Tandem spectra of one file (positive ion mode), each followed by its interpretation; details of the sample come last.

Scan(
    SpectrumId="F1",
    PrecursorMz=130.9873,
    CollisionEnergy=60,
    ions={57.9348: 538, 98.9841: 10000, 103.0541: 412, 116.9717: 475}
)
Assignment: Reads as inorganic or metal-containing ion. (p = 0.80) The spectrum may be mixed. RT 7.4 min.

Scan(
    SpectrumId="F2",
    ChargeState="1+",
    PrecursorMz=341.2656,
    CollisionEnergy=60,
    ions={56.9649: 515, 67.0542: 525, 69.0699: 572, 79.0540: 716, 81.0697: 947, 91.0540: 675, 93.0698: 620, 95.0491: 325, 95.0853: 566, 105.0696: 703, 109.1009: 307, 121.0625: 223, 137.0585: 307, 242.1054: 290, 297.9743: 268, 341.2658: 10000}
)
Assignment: Fragments with one fitting formula: 109.1009 C8H13+, 105.0696 C8H9+, 95.0853 C7H11+, 95.0491 C6H7O+, 93.0698 C7H9+, 91.0540 C7H7+, 81.0697 C6H9+, 79.0540 C6H7+, 69.0699 C5H9+, 67.0542 C5H7+. Ranked ion formulas (unconfirmed): C18H38NaO4+ 0.33. RT 7.5 min.

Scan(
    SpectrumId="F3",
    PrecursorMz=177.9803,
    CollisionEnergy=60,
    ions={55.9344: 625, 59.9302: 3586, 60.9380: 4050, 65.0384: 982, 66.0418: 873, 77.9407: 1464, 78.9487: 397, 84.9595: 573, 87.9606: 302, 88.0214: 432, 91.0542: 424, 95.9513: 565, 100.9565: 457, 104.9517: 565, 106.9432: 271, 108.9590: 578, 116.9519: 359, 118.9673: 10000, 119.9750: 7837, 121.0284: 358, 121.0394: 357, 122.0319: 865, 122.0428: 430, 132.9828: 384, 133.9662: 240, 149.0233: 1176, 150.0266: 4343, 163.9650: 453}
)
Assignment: Reads as inorganic or metal-containing ion. (p = 0.80). RT 7.6 min.

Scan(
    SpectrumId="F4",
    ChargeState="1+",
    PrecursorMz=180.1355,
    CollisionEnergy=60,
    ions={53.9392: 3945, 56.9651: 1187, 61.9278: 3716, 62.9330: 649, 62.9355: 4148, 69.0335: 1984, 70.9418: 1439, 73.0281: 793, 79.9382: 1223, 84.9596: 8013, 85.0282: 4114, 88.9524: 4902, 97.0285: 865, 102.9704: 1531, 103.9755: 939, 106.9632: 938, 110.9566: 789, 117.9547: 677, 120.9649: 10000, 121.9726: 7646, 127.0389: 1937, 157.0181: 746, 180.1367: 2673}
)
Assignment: No annotation. RT 7.7 min.

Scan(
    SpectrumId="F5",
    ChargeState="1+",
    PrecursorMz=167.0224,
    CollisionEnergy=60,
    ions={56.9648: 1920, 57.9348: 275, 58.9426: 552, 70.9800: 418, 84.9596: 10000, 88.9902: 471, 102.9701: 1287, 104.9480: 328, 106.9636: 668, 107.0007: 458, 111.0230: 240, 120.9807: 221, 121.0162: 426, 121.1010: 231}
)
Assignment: Reads as inorganic or metal-containing ion. (p = 0.80) The spectrum may be mixed. RT 7.7 min.

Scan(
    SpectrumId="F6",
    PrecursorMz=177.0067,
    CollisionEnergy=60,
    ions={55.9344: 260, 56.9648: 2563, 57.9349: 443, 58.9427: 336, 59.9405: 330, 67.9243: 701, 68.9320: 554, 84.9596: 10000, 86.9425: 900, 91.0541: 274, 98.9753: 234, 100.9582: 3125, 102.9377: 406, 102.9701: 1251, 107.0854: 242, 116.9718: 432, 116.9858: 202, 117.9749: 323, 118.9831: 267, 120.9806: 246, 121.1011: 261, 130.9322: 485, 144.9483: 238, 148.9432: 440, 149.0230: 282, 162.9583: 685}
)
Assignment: Reads as inorganic or metal-containing ion. (p = 0.80) The spectrum may be mixed. RT 7.7 min.

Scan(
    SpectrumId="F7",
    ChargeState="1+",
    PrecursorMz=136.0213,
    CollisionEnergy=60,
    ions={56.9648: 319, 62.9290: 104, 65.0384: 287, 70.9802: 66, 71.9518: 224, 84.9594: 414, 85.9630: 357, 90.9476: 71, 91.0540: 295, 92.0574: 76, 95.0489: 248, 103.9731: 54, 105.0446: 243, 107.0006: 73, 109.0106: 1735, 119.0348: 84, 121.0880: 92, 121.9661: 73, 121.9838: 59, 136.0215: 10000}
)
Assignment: Ion formula C7H6NS+; adduct and structure open. RT 7.8 min.

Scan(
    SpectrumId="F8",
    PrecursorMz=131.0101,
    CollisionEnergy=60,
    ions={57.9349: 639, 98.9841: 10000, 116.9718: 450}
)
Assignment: Reads as inorganic or metal-containing ion. (p = 0.80) The spectrum may be mixed. RT 7.8 min.

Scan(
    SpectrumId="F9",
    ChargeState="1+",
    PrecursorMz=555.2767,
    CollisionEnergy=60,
    ions={79.0540: (81, "C6H7+"), 81.0698: (116, "C6H9+"), 91.0539: (93, "C7H7+"), 93.0698: (58, "C7H9+"), 105.0699: (98, "C8H9+"), 119.0846: (50, "C9H11+"), 138.8181: 181, 275.0759: (62, "C11H15O8+"), 335.0949: (259, "C11H20NaO10+"), 350.3664: 56, 397.0974: 50, 397.4340: 53, 423.2348: (77, "C21H36NaO7+"), 489.1234: 58, 496.4095: 54, 500.9105: 62, 555.2768: (10000, "C26H44NaO11+ precursor")}
)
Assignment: Best ion formula, uncertain: C26H44NaO11+. (p = 0.65). RT 7.8 min.

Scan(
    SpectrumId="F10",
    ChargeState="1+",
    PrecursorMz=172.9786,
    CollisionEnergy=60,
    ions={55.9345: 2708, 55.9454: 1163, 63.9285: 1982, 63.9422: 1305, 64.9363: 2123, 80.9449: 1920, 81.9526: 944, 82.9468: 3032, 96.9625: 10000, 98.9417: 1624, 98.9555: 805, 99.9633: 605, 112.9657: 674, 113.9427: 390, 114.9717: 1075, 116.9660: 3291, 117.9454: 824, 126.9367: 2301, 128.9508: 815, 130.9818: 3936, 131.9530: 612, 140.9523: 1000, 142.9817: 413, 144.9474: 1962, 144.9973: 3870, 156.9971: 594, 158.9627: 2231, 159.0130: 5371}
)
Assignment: Reads as inorganic or metal-containing ion. (p = 0.80) The spectrum may be mixed. RT 7.8 min.

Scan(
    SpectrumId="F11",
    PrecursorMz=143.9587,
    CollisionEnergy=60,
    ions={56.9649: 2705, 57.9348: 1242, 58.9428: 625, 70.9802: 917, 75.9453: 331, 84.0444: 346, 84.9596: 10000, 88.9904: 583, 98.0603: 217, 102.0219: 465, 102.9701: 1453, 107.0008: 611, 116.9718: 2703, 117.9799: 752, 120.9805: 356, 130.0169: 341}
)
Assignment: Reads as inorganic or metal-containing ion. (p = 0.80). RT 7.8 min.

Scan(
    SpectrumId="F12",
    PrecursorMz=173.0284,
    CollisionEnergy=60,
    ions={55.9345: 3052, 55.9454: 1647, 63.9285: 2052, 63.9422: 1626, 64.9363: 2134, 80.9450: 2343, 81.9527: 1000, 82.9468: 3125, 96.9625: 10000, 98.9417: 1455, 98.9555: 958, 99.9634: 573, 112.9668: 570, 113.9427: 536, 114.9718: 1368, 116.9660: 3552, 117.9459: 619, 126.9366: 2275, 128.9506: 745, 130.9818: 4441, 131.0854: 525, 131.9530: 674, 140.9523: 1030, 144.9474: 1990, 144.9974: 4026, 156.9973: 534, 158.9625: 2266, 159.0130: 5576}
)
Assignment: Reads as inorganic or metal-containing ion. (p = 0.80) The spectrum may be mixed. RT 7.9 min.

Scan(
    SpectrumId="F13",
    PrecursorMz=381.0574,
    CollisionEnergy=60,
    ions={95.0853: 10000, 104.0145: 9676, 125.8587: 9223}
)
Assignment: Ion formula C18H14NaO8+; adduct and structure open. Another ion of the same compound would help confirm this. RT 7.9 min.

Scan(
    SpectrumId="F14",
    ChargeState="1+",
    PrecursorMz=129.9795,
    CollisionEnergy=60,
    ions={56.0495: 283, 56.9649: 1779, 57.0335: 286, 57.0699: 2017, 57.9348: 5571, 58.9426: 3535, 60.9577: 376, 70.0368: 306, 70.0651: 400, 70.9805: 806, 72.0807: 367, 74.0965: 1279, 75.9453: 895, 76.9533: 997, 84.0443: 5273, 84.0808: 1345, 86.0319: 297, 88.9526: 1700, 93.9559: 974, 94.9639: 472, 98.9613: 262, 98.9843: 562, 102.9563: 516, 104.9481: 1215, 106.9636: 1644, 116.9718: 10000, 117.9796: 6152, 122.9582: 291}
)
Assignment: Reads as inorganic or metal-containing ion. (p = 0.80). RT 8.1 min.

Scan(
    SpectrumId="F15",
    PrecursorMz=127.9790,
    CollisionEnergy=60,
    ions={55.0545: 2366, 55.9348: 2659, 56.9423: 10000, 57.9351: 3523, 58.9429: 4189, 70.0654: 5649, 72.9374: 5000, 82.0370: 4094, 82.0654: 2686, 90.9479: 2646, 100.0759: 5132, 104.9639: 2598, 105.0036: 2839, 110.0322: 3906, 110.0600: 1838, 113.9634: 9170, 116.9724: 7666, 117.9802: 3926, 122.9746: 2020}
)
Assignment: Reads as inorganic or metal-containing ion. (p = 0.80). RT 8.1 min.

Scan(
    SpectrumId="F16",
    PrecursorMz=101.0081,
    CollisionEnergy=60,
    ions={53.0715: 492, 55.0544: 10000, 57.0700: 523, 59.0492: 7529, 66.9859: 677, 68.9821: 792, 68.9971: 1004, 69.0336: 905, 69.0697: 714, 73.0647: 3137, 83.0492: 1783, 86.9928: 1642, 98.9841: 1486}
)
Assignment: Unassigned. RT 8.1 min.

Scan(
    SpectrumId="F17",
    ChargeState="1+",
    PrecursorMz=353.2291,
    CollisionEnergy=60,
    ions={53.0594: 399, 67.0539: (619, "C5H7+"), 69.0340: (392, "C4H5O+"), 69.0699: (526, "C5H9+"), 79.0543: (1005, "C6H7+"), 81.0546: 419, 81.0699: (1163, "C6H9+"), 91.0543: (1002, "C7H7+"), 93.0697: (802, "C7H9+"), 95.0848: (449, "C7H11+"), 105.0704: (997, "C8H9+"), 107.0854: (778, "C8H11+"), 133.1007: (616, "C10H13+"), 222.9612: 591, 353.2298: (10000, "C18H34NaO5+ precursor")}
)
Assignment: Best ion formula, uncertain: C18H34NaO5+. (p = 0.52). RT 8.2 min.

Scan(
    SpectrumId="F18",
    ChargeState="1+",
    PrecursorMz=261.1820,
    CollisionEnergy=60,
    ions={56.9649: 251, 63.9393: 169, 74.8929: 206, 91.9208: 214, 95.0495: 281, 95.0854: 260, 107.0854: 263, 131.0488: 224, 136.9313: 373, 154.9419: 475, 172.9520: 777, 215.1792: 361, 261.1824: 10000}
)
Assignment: Fragments with one fitting formula: 107.0854 C8H11+, 95.0854 C7H11+, 95.0495 C6H7O+. RT 8.2 min.

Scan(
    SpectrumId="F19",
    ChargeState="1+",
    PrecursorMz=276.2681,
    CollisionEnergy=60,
    ions={58.0652: (2086, "C3H8N+"), 65.0385: (573, "C5H5+"), 91.0542: (10000, "C7H7+"), 184.2058: (1172, "C12H26N+"), 276.2684: (3240, "C19H34N+ precursor")}
)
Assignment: Likely Benzyl-dimethyl-decylammonium, CCCCCCCCCC[N+](C)(C)Cc1ccccc1 or a close isomer (C19H34N, [M]+). (p = 0.76). RT 8.3 min.
Possible structures for C19H34N [M]+ (probability): Benzyl-dimethyl-decylammonium, CCCCCCCCCC[N+](C)(C)Cc1ccccc1 (0.76); other (0.24)

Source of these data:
Acquired on: Thermo Q Exactive Orbitrap
Run type: pooled QC
Method: positive mode
Sample metadata: material: Plant; chromatography: Reversed phase; ACQUITY UPLC BEH C18 (100 x 2.1mm,1.7um)
Project: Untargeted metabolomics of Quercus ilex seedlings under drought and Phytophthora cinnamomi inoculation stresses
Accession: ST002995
